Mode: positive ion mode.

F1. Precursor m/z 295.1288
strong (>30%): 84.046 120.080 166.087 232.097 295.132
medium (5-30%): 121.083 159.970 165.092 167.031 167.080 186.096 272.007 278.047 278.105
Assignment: Precursor loses C5H7NO3 to 166.087. Fragments with one fitting formula: 165.092 C10H13O2+. No confident formula. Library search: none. Eluted at 1.7 min.

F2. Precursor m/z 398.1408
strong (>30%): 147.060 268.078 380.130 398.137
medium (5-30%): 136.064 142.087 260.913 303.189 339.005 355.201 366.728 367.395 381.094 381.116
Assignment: Precursor loses H2O to 380.130. Fragments with one fitting formula: 142.087 C7H12NO2+. No confident formula. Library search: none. Eluted at 1.3 min.

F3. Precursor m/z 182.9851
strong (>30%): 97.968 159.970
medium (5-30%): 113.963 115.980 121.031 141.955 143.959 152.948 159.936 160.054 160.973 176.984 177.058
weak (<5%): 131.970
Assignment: Likely inorganic or metal-containing ion. Estimated probability 0.80. Eluted at 2.3 min.

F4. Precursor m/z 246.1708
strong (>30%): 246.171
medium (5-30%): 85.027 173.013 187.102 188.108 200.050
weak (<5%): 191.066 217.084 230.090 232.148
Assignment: Composition C12H24NO4+; not identified further. A better scan would help confirm this. Eluted at 1.8 min.

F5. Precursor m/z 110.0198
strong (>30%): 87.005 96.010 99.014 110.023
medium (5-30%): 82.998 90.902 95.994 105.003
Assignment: Likely magnesium adduct ion: MgC2H7O2Na+. A better scan would help confirm this. Estimated probability 0.79. Eluted at 1.9 min.

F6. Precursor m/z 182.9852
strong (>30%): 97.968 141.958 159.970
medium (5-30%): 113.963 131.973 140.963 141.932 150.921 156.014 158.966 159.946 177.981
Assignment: Likely inorganic or metal-containing ion. Estimated probability 0.80. Eluted at 1.5 min.

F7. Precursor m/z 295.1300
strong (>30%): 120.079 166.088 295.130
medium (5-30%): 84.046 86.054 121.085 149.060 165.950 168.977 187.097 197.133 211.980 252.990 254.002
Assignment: Tentatively Glutamylphenylalanine, NC(CCC(=O)NC(Cc1ccccc1)C(=O)O)C(=O)O (C14H18N2O5, [M+H]+). Eluted at 1.7 min.

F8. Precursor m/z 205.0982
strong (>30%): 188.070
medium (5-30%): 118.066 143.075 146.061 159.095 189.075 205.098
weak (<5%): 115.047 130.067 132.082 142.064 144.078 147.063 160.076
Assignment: Ion C11H13N2O2+, likely [M+H]+ of C11H12N2O2; structure open. A better scan would help confirm this. Estimated probability 0.88. Eluted at 1.4 min.
Structure candidates for C11H12N2O2 [M+H]+, most likely first: 2-(1H-indol-3-ylmethylamino)acetic acid, O=C(O)CNCc1c[nH]c2ccccc12 0.29; other 0.71
Peak assignments: 146.061 = C9H8NO+; 188.070 = C11H10NO2+; 205.098 = precursor

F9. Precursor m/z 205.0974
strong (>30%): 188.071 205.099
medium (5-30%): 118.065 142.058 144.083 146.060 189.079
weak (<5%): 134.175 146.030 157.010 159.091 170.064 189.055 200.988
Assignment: Ion C11H13N2O2+, likely [M+H]+ of C11H12N2O2; structure open. A better scan would help confirm this. Estimated probability 0.92. Eluted at 1.2 min.
Structure candidates for C11H12N2O2 [M+H]+, most likely first: 2-(1H-indol-3-ylmethylamino)acetic acid, O=C(O)CNCc1c[nH]c2ccccc12 0.32; other 0.68
Peak assignments: 118.065 = C8H8N+; 146.060 = C9H8NO+; 188.071 = C11H10NO2+; 189.079 = C11H11NO2+•; 205.099 = precursor

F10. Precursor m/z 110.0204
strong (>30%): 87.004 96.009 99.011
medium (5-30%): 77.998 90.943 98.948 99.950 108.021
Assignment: Likely magnesium adduct ion: MgC2H4N3O+. A better scan would help confirm this. Estimated probability 0.90. Eluted at 1.6 min.

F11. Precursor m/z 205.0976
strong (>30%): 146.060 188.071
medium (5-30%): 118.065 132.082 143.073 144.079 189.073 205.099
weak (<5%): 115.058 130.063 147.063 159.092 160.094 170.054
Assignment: Ion C11H13N2O2+, likely [M+H]+ of C11H12N2O2; structure open. A better scan would help confirm this. Estimated probability 0.88. Eluted at 1.3 min.
Structure candidates for C11H12N2O2 [M+H]+, most likely first: 2-(1H-indol-3-ylmethylamino)acetic acid, O=C(O)CNCc1c[nH]c2ccccc12 0.39; Tryptophan, NC(Cc1c[nH]c2ccccc12)C(=O)O 0.13; other 0.48
Peak assignments: 118.065 = C8H8N+; 132.082 = C9H10N+; 146.060 = C9H8NO+; 159.092 = C10H11N2+; 188.071 = C11H10NO2+; 205.099 = precursor

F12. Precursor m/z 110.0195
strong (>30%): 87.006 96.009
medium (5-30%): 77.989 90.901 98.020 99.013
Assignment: Likely magnesium adduct ion: MgC2H7O2Na+. A better scan would help confirm this. Estimated probability 0.80. Eluted at 1.7 min.

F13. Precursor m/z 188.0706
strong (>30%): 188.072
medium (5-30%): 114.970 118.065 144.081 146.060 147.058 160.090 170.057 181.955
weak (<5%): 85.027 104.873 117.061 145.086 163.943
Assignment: Precursor loses C2H2O to 146.060, CO2 to 144.081. Fragments with one fitting formula: 144.081 C10H10N+, 118.065 C8H8N+. Candidate ion formulas, none certain: C11H10NO2+ 0.35. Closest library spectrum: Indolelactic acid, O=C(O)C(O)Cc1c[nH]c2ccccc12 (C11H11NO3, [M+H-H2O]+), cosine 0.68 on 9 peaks; too weak to name it. Eluted at 1.3 min.

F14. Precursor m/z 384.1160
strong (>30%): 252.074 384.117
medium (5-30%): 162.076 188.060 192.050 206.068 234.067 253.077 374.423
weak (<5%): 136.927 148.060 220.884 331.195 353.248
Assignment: Tentatively S-N6-succinyladenosine, O=C(O)CC(Nc1ncnc2c1ncn2C1OC(CO)C(O)C1O)C(=O)O (C14H17N5O8, [M+H]+). A better scan would help confirm this. Estimated probability 0.62. Eluted at 1.3 min.
Structure candidates for C14H17N5O8 [M+H]+, most likely first: S-N6-succinyladenosine, O=C(O)CC(Nc1ncnc2c1ncn2C1OC(CO)C(O)C1O)C(=O)O 0.62; O=C(O)CN(CC(=O)O)c1ncnc2c1ncn2C1OC(CO)C(O)C1O 0.06; other 0.32
Peak assignments: 148.060 = C5H10NO4+; 162.076 = C6H12NO4+; 192.050 = C6H10NO6+; 206.068 = C8H8N5O2+; 252.074 = C11H12N2O5+•; 384.117 = precursor

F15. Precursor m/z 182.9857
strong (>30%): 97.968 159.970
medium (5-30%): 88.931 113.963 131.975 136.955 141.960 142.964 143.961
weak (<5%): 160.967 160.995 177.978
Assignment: Likely inorganic or metal-containing ion. Estimated probability 0.80. Eluted at 1.2 min.

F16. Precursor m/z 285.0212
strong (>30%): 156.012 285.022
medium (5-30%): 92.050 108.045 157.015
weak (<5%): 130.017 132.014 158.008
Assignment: Tentatively Sulfachloropyridazine, Nc1ccc(S(=O)(=O)Nc2ccc(Cl)nn2)cc1 (C10H9ClN4O2S, [M+H]+). Class: Benzene and substituted derivatives. Estimated probability 0.61. Eluted at 2.4 min.
Structure candidates for C10H9ClN4O2S [M+H]+, most likely first: Sulfachloropyridazine, Nc1ccc(S(=O)(=O)Nc2ccc(Cl)nn2)cc1 0.61; Sulfaclozine, Nc1ccc(S(=O)(=O)Nc2cncc(Cl)n2)cc1 0.04; other 0.35
Peak assignments: 92.050 = C6H6N+; 108.045 = C6H6NO+; 130.017 = C4H5ClN3+; 156.012 = C6H6NO2S+; 285.022 = precursor

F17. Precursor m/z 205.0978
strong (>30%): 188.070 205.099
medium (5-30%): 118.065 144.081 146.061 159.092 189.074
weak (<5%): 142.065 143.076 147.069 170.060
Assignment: Likely Tryptophan, NC(Cc1c[nH]c2ccccc12)C(=O)O (C11H12N2O2, [M+H]+). Estimated probability 0.83. Eluted at 1.3 min.
Structure candidates for C11H12N2O2 [M+H]+, most likely first: Tryptophan, NC(Cc1c[nH]c2ccccc12)C(=O)O 0.83; other 0.17
Peak assignments: 118.065 = C8H8N+; 144.081 = C10H10N+; 146.061 = C9H8NO+; 159.092 = C10H11N2+ tryptophan immonium; 188.070 = C11H10NO2+; 205.099 = precursor

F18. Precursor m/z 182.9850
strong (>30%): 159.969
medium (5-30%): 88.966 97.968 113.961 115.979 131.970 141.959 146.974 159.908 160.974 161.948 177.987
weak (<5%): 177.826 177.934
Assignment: Likely inorganic or metal-containing ion. Estimated probability 0.80. Eluted at 1.7 min.

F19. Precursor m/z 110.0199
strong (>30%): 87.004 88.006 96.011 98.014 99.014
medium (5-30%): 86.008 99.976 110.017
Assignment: Likely magnesium adduct ion: MgC2H4N3O+. A better scan would help confirm this. Estimated probability 0.90. Eluted at 1.6 min.

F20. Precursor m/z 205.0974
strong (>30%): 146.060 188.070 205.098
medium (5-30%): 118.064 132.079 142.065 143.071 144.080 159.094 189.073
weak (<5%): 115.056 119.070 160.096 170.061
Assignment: Ion C11H13N2O2+, likely [M+H]+ of C11H12N2O2; structure open. A better scan would help confirm this. Estimated probability 0.84. Eluted at 1.4 min.
Structure candidates for C11H12N2O2 [M+H]+, most likely first: Tryptophan, NC(Cc1c[nH]c2ccccc12)C(=O)O 0.23; other 0.77
Peak assignments: 118.064 = C8H8N+; 142.065 = C10H8N+; 144.080 = C10H10N+; 146.060 = C9H8NO+; 188.070 = C11H10NO2+; 205.098 = precursor

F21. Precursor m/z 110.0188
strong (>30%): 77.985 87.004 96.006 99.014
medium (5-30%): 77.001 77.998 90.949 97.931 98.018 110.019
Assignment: Likely magnesium adduct ion: MgC2H7O2Na+. Estimated probability 0.81. Eluted at 2.1 min.

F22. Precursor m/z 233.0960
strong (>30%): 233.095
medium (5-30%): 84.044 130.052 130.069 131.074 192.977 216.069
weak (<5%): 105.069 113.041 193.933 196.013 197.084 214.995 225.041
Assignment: Ion formula probably C9H17N2O3S+. Estimated probability 0.54. Eluted at 1.7 min.
Peak assignments: 84.044 = C4H6NO+; 105.069 = C8H9+; 130.052 = C8H6N2+•; 130.069 = C6H12NS+; 216.069 = C9H14NO3S+; 233.095 = precursor

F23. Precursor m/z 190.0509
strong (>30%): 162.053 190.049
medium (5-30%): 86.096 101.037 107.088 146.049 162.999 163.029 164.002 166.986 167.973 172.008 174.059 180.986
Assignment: Ion formula probably C10H8NO3+. A better scan would help confirm this. Eluted at 1.8 min.

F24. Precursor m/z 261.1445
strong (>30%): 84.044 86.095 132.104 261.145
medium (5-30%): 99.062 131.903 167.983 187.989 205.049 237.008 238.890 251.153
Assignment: Composition C11H21N2O5+; not identified further. A better scan would help confirm this. Eluted at 1.6 min.

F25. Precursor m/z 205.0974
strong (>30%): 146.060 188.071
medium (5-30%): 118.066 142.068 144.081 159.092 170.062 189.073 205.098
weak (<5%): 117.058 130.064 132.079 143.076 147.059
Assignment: Ion C11H13N2O2+, likely [M+H]+ of C11H12N2O2; structure open. A better scan would help confirm this. Estimated probability 0.90. Eluted at 1.4 min.
Structure candidates for C11H12N2O2 [M+H]+, most likely first: 2-(1H-indol-3-ylmethylamino)acetic acid, O=C(O)CNCc1c[nH]c2ccccc12 0.39; Tryptophan, NC(Cc1c[nH]c2ccccc12)C(=O)O 0.13; other 0.48
Peak assignments: 144.081 = C10H10N+; 146.060 = C9H8NO+; 159.092 = C10H11N2+; 188.071 = C11H10NO2+; 205.098 = precursor

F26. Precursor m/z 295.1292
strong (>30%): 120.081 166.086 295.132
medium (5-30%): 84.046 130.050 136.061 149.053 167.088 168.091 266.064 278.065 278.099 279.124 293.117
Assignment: Precursor loses C5H7NO3 to 166.086. Fragments with one fitting formula: 130.050 C5H8NO3+, 120.081 C8H10N+. No confident formula. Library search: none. Eluted at 1.8 min.

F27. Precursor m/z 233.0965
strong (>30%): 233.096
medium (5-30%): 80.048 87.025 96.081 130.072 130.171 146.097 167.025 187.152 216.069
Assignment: Composition C9H17N2O3S+; not identified further. A better scan would help confirm this. Eluted at 1.7 min.

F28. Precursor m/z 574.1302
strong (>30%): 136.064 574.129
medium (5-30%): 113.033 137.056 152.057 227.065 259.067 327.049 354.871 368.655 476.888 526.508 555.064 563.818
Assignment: Ion C19H25N7O12P+, likely [M+H]+ of C19H24N7O12P; structure open. Estimated probability 0.73. Eluted at 1.2 min.
Structure candidates for C19H24N7O12P [M+H]+, most likely first: Nc1ncnc2c1ncn2C1OC(CO)C(OP(=O)(O)OCC2OC(n3ccc(=O)[nH]c3=O)C(O)C2O)C1O 0.29; Nc1ncnc2c1ncn2C1OC(COP(=O)(O)OC2C(O)C(CO)OC2n2ccc(O)nc2=O)C(O)C1O 0.12; Uridylyladenosine, Nc1ncnc2c1ncn2C1OC(COP(=O)(O)OC2C(CO)OC(n3ccc(=O)[nH]c3=O)C2O)C(O)C1O 0.11; Nc1ncnc2c1ncn2C1OC(CC(OP(=O)(O)O)C2OC(n3ccc(=O)[nH]c3=O)C(O)C2O)C(O)C1O 0.05; Nc1ncnc2c1ncn2C1OC(CC2(CO)OC(n3ccc(=O)[nH]c3=O)C(O)C2OP(=O)(O)O)C(O)C1O 0.04; other 0.39
Peak assignments: 137.056 = C3H9N2O4+; 152.057 = C5H6N5O+; 574.129 = precursor

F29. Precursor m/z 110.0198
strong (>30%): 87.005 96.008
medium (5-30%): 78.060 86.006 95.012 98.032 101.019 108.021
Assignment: Likely magnesium adduct ion: MgC2H7O2Na+. A better scan would help confirm this. Estimated probability 0.80. Eluted at 1.9 min.

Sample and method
Sample origin: Mus musculus
Acquired on: Bruker impact HD (Q-TOF)
Preparation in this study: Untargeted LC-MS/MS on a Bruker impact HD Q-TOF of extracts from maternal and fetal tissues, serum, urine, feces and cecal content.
Material: fetal intestine
Time: embryonic day 17.5
Study: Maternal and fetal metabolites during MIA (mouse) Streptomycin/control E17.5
